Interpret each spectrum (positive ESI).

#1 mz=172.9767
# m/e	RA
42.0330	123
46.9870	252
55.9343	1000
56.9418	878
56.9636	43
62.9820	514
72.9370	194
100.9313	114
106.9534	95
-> Reads as inorganic or metal-containing ion. Elutes at 1.2 min.

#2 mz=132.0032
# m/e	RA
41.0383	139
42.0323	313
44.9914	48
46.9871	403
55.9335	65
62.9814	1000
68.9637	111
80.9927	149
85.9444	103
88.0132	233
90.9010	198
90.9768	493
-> Reads as inorganic or metal-containing ion. Elutes at 1.3 min.

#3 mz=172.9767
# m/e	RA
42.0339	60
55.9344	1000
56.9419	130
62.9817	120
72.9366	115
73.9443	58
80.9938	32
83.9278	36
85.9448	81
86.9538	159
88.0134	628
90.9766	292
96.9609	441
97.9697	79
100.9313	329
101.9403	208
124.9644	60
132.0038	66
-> Reads as inorganic or metal-containing ion. Elutes at 1.2 min.

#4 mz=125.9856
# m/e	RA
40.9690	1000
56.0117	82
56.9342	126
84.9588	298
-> Reads as inorganic or metal-containing ion. A better scan would help confirm this. Elutes at 1.2 min.

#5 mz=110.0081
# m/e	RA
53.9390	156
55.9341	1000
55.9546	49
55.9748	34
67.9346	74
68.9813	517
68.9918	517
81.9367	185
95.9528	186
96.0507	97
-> Reads as inorganic or metal-containing ion. Elutes at 1.2 min.

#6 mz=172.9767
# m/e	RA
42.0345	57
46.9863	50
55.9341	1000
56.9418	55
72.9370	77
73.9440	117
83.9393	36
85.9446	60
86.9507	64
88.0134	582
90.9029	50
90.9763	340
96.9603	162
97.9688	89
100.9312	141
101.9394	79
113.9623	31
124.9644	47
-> Reads as inorganic or metal-containing ion. Elutes at 1.2 min.

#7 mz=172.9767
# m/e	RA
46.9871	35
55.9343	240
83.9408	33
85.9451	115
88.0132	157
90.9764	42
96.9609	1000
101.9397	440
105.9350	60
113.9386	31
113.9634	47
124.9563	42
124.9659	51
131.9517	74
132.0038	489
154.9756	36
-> Reads as inorganic or metal-containing ion. Elutes at 1.3 min.

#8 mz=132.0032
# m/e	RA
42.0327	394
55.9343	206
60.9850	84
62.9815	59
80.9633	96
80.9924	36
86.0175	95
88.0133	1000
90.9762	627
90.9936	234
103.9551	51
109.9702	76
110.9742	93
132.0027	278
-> Reads as inorganic or metal-containing ion. A better scan would help confirm this. Elutes at 1.2 min.

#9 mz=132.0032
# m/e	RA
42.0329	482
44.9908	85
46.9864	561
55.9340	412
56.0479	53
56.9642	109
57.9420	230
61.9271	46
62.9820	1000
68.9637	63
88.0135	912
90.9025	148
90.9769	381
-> Reads as inorganic or metal-containing ion. Elutes at 1.2 min.

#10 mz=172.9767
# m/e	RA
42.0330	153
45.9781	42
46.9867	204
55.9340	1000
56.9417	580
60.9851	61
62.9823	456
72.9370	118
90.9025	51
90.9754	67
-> Reads as inorganic or metal-containing ion. Elutes at 1.2 min.

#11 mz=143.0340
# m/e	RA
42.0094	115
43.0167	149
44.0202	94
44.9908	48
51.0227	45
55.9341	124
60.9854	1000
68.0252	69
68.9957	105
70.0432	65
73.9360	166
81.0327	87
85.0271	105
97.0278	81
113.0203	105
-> Tentative composition C6H7O4+. Some main peaks are unassigned, so the spectrum may be mixed. Elutes at 1.2 min.

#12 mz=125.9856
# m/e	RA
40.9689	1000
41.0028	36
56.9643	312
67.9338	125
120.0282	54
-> Reads as inorganic or metal-containing ion. Elutes at 1.3 min.

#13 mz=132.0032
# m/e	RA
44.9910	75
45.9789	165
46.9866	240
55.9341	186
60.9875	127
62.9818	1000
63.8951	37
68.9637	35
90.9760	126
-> Reads as inorganic or metal-containing ion. Elutes at 1.3 min.

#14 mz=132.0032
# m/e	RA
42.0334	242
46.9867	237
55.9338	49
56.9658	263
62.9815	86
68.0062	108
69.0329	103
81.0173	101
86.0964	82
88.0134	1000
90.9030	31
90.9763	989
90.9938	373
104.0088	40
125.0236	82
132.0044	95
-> Reads as inorganic or metal-containing ion. A better scan would help confirm this. Elutes at 1.2 min.

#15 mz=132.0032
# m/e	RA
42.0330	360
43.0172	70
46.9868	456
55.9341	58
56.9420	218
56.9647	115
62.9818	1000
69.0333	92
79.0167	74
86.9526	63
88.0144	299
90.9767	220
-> Reads as inorganic or metal-containing ion. Elutes at 1.2 min.

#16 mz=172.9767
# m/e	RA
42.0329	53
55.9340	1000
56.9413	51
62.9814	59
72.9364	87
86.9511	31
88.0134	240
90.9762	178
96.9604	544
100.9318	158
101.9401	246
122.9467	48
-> Reads as inorganic or metal-containing ion. Elutes at 1.3 min.

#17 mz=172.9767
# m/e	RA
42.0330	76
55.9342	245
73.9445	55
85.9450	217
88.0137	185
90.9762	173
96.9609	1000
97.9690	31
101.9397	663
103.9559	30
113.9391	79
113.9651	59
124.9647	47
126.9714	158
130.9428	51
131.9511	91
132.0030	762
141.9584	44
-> Reads as inorganic or metal-containing ion. Elutes at 1.2 min.

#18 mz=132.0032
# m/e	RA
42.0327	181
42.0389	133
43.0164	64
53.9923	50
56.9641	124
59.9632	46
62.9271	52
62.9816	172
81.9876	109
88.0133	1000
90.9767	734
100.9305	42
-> Reads as inorganic or metal-containing ion. A better scan would help confirm this. Elutes at 1.3 min.

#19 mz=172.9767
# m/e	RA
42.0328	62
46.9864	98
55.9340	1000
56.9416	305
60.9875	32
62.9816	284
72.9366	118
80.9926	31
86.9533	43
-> Reads as inorganic or metal-containing ion. Elutes at 1.3 min.

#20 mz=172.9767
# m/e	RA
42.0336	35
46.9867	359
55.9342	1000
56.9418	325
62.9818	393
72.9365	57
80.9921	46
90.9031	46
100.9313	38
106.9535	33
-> Reads as inorganic or metal-containing ion. Elutes at 1.2 min.

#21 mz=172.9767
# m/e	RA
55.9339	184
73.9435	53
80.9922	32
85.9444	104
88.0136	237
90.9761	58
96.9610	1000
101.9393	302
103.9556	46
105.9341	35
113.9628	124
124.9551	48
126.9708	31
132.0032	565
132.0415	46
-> Reads as inorganic or metal-containing ion. Elutes at 1.2 min.

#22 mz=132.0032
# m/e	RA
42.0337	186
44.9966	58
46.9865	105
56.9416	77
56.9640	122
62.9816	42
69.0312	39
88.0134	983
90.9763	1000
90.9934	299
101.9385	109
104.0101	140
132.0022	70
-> Reads as inorganic or metal-containing ion. A better scan would help confirm this. Elutes at 1.2 min.

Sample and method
Source: Aspergillus section Flavi
MS platform: Agilent Quadrupole Time-of-Flight LC/MS
Preparation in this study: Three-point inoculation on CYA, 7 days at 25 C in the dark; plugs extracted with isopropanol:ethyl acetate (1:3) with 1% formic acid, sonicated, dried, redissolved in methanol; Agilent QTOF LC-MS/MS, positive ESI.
Material: agar culture plugs
Time: 7 days
Extract: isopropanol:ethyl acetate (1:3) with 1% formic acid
Medium: Czapek yeast agar (CYA)
Project: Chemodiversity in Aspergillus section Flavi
